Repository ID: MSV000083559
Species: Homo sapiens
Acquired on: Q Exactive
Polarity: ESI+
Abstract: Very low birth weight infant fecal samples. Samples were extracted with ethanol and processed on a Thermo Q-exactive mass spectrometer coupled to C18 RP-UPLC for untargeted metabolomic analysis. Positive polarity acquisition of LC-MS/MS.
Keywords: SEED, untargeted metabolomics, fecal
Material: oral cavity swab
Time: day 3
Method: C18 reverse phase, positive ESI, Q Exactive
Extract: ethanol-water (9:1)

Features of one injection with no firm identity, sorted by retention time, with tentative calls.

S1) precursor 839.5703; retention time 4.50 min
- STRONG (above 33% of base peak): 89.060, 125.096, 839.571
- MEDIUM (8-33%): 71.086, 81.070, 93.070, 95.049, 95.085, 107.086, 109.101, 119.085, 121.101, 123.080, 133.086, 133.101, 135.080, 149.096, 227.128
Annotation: Fragments with one fitting formula: 119.085 C9H11+, 109.101 C8H13+, 107.086 C8H11+, 95.085 C7H11+, 93.070 C7H9+, 89.060 C4H9O2+, 81.070 C6H9+, 71.086 C5H11+. Commonly read as 89.060 (polyethylene glycol unit), though other structures fit.

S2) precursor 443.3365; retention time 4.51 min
- STRONG (above 33% of base peak): 443.334 [C23H48NaO6+ precursor]
- MEDIUM (8-33%): 69.070 [C5H9+], 95.085 [C7H11+], 97.065 [C6H9O+], 125.060 [C7H9O2+], 143.070 [C7H11O3+]
- WEAK (below 8%): 57.070 [C4H9+], 71.086 [C5H11+], 81.070 [C6H9+], 83.086 [C6H11+], 89.060, 93.070 [C7H9+], 97.101 [C7H13+], 107.085 [C8H11+], 109.101 [C8H13+], 121.101, 135.117 [C10H15+], 265.252 [C16H34NaO+ (loss of C7H14O5)]
Annotation: Tentative composition C23H48NaO6+. Another ion of the same compound would help confirm this.

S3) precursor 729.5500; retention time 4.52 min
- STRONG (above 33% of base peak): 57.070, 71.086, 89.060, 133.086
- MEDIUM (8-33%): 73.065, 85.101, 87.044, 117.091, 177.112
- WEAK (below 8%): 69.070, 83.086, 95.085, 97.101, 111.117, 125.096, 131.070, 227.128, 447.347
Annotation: Fragments with one fitting formula: 89.060 C4H9O2+, 87.044 C4H7O2+, 85.101 C6H13+, 71.086 C5H11+, 69.070 C5H9+, 57.070 C4H9+. Commonly read as 89.060 (polyethylene glycol unit), though other structures fit. Ranked ion formulas (unconfirmed): C41H77O10+ (score 0.21, explains 97%).
